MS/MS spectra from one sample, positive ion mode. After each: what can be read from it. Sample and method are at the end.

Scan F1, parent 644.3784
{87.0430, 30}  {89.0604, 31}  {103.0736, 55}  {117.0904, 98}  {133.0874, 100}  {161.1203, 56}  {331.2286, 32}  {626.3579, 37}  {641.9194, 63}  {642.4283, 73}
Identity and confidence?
Small ions: 89.0604 C4H9O2+, 87.0430 C4H7O2+. Often a marker: 89.0604 (polyethylene glycol unit); isomers are possible. tR 5.7 min.

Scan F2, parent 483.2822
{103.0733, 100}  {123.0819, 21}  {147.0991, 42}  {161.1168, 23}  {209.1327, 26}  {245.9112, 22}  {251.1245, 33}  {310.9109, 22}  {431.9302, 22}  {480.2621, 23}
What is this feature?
No annotation. tR 4.3 min.

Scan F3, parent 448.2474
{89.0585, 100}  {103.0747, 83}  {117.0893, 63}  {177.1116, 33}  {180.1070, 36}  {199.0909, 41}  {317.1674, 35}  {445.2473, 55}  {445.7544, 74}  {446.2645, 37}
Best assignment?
Small ions: 89.0585 C4H9O2+. Often a marker: 89.0585 (polyethylene glycol unit); isomers are possible. tR 4.4 min.

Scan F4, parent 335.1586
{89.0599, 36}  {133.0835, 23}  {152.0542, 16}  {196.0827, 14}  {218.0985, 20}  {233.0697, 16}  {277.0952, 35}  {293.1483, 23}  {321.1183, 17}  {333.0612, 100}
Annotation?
Precursor loses C2H2O to 293.1483. Small ions: 89.0599 C4H9O2+. Often a marker: 89.0599 (polyethylene glycol unit); isomers are possible. tR 3.4 min.

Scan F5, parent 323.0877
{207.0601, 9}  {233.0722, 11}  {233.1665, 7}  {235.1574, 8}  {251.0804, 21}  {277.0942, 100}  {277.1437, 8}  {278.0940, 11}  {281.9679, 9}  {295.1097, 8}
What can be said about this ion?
Ranked ion formulas (unconfirmed): C15H19N2O2S2+ 0.09. tR 1.8 min.

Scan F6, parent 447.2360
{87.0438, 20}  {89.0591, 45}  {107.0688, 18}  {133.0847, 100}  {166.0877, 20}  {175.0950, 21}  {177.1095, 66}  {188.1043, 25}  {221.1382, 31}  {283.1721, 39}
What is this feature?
Small ions: 107.0688 C4H11O3+, 89.0591 C4H9O2+, 87.0438 C4H7O2+. Often a marker: 89.0591 (polyethylene glycol unit); isomers are possible. tR 3.7 min.

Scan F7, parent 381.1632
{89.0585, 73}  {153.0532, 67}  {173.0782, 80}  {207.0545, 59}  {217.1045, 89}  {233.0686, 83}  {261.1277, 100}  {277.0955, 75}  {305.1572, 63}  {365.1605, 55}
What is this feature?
Small ions: 89.0585 C4H9O2+. Often a marker: 89.0585 (polyethylene glycol unit); isomers are possible. tR 2.9 min.

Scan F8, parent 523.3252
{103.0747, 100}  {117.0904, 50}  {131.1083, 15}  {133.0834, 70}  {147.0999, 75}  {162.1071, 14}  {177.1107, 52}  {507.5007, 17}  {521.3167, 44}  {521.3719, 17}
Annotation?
No annotation. tR 4.5 min.

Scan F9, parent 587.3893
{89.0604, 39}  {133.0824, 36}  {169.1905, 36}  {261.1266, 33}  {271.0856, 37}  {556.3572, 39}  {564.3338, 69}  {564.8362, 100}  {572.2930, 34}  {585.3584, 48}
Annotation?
Small ions: 89.0604 C4H9O2+. Often a marker: 89.0604 (polyethylene glycol unit); isomers are possible. tR 6.4 min.

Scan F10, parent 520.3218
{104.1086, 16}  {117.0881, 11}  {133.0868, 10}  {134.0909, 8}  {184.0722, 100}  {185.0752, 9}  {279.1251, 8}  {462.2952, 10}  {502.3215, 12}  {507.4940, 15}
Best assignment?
Small ions: 104.1086 C5H14NO+. Often a marker: 104.1086 (choline); isomers are possible. tR 5.7 min.

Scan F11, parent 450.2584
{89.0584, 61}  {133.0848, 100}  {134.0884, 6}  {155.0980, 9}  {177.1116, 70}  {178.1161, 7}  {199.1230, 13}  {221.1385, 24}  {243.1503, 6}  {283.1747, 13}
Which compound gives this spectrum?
Small ions: 89.0584 C4H9O2+. Often a marker: 89.0584 (polyethylene glycol unit); isomers are possible. tR 3.3 min.

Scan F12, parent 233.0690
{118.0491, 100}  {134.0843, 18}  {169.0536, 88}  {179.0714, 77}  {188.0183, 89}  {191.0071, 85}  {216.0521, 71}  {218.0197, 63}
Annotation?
Precursor loses CH2O2 + H2O to 169.0536. Small ions: 118.0491 C4H8NO3+. tR 2.1 min.

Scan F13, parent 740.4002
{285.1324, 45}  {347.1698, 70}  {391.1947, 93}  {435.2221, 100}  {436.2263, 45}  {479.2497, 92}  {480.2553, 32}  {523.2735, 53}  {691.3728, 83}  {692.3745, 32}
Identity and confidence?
Ranked ion formulas (unconfirmed): C41H58NO11+ 0.19. tR 2.9 min.

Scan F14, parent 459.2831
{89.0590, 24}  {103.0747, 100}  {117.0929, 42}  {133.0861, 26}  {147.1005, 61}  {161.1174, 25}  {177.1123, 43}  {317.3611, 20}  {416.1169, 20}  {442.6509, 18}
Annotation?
Small ions: 117.0929 C6H13O2+, 89.0590 C4H9O2+. Often a marker: 89.0590 (polyethylene glycol unit); isomers are possible. tR 4.2 min.

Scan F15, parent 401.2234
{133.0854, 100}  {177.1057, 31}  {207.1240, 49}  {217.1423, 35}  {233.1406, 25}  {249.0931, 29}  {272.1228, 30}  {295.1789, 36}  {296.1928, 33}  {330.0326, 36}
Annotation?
No confident match or formula. tR 2.4 min.

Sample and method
Source: Homo sapiens
Acquired on: maXis
Preparation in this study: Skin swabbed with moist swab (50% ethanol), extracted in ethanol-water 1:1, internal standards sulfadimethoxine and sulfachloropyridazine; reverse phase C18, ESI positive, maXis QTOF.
Sample metadata: method: C18 reverse phase, ESI positive, maXis; material: facial skin swab; clinical group: healthy; extract: ethanol-water 1:1
Data set: Shiseido skin samples
MassIVE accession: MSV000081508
